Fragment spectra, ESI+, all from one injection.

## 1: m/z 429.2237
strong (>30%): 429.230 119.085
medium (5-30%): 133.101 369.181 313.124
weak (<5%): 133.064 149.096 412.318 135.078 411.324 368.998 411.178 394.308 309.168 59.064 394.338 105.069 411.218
Low-mass fragments fit 133.101 C10H13+, 119.085 C9H11+. Formula: undetermined. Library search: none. Elutes at 0.8 min.

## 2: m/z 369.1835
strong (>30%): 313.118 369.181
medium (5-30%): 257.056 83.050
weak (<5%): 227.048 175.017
Ion formula probably C21H25N2O4+. Elutes at 0.8 min.
Peak formulas, by exact mass: 83.050 C5H7O+ | 257.056 C13H9N2O4+ (loss of C8H16) | 313.118 C17H17N2O4+ (loss of C4H8) | 369.181 precursor

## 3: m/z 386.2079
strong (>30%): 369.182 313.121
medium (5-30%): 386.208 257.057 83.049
Ion formula probably C19H33NO5P+. Elutes at 0.8 min.
Peak formulas, by exact mass: 83.049 C5H7O+ | 257.057 C11H14O5P+ (loss of C8H19N) | 313.121 C15H22O5P+ (loss of C4H11N) | 369.182 C19H30O5P+ (loss of NH3) | 386.208 precursor

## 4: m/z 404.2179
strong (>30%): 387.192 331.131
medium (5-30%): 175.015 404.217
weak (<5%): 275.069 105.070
Reads as metal adduct ion. Elutes at 0.8 min.

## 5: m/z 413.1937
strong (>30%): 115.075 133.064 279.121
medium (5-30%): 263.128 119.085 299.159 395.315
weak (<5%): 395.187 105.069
Formula candidates: C24H29O6+ 0.69. Assuming C24H29O6+: fragments: 395.187 C24H27O5+, 279.121 C15H19O5+, 263.128 C15H19O4+, 133.064 C9H9O+, 119.085 C9H11+, 115.075 C6H11O2+, 105.069 C8H9+. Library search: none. Elutes at 0.9 min.

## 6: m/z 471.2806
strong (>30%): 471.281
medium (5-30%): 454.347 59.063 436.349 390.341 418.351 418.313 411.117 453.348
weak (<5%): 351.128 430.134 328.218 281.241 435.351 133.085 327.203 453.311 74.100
Formula: undetermined. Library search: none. Elutes at 0.9 min.

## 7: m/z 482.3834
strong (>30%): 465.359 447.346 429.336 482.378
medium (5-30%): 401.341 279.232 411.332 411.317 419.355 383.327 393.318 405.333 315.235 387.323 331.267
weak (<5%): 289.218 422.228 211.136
Likely formula C28H48O5 ([M+NH4]+, ion C28H52NO5+). Elutes at 0.9 min.
Peak formulas, by exact mass: 279.232 C18H31O2+ | 387.323 C26H43O2+ (loss of C2H9NO3) | 401.341 C27H45O2+ (loss of CH7NO3) | 429.336 C28H45O3+ (loss of 2 H2O + NH3) | 447.346 C28H47O4+ (loss of H2O + NH3) | 465.359 C28H49O5+ (loss of NH3) | 482.378 precursor

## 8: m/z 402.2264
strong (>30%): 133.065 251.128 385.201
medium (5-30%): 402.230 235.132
Ion formula probably C23H32NO5+. Elutes at 1.0 min.
Peak formulas, by exact mass: 133.065 C9H9O+ | 235.132 C14H19O3+ (loss of C9H13NO2) | 251.128 C14H19O4+ (loss of C9H13NO) | 385.201 C23H29O5+ (loss of NH3) | 402.230 precursor

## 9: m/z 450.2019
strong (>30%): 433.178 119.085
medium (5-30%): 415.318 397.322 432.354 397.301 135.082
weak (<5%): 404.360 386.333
Low-mass fragments fit 119.085 C9H11+. Formula: undetermined. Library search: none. Elutes at 1.0 min.

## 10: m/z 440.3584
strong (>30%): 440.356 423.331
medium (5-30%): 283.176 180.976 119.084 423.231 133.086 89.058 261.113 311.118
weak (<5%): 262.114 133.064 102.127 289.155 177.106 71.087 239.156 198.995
Likely formula C22H46O7 ([M+NH4]+, ion C22H50NO7+). Likely class: Organooxygen compounds. This scan alone may not settle the call. Elutes at 1.1 min.
Peak formulas, by exact mass: 133.064 C9H9O+ | 133.086 C6H13O3+ | 283.176 C12H27O7+ (loss of C10H23N) | 423.331 C22H47O7+ (loss of NH3) | 440.356 precursor
Chance of each structure for C22H46O7 [M+NH4]+: CCCCCCCCCCOCCOCCOCCOCCOCCOCCO, p=45% | CC(C)CCCCCCCOCCOCCOCCOCCOCCOCCO, p=3% | CCCCCC(CCC)COCCOCCOCCOCCOCCOCCO, p=3% | something else, p=49%

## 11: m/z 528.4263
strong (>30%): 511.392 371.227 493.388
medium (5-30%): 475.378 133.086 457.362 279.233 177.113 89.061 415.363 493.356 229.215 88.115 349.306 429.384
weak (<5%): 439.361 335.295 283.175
Neutral losses: H2O + NH3 to 493.388. Low-mass fragments fit 89.061 C4H9O2+. Formula: undetermined. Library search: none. Elutes at 1.1 min.

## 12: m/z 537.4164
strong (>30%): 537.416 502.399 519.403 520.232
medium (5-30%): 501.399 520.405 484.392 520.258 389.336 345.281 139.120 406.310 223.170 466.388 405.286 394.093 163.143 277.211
Ion formula probably C32H57O6+. Elutes at 1.1 min.
Peak formulas, by exact mass: 223.170 C14H23O2+ | 406.310 C25H42O4+• | 484.392 C32H52O3+• | 502.399 C32H54O4+• | 519.403 C32H55O5+ (loss of H2O) | 537.416 precursor

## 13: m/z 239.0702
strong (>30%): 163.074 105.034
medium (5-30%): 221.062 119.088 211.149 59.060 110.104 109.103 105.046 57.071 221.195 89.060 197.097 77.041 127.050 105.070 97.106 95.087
Ion formula probably C15H11O3+. This spectrum alone may not be enough to confirm it. Elutes at 1.1 min.

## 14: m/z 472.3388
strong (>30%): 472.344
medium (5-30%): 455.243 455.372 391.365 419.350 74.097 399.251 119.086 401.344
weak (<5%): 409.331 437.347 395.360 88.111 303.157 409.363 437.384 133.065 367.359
Low-mass fragments fit 119.086 C9H11+, 88.111 C5H14N+, 74.097 C4H12N+. Formula: undetermined. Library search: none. Elutes at 1.2 min.

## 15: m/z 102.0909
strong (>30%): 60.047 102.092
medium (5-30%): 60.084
Ion formula probably C5H12NO+. Elutes at 1.2 min.

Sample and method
Method: reversed-phase LC-MS QTOF positive mode
Run type: pooled QC
Dataset: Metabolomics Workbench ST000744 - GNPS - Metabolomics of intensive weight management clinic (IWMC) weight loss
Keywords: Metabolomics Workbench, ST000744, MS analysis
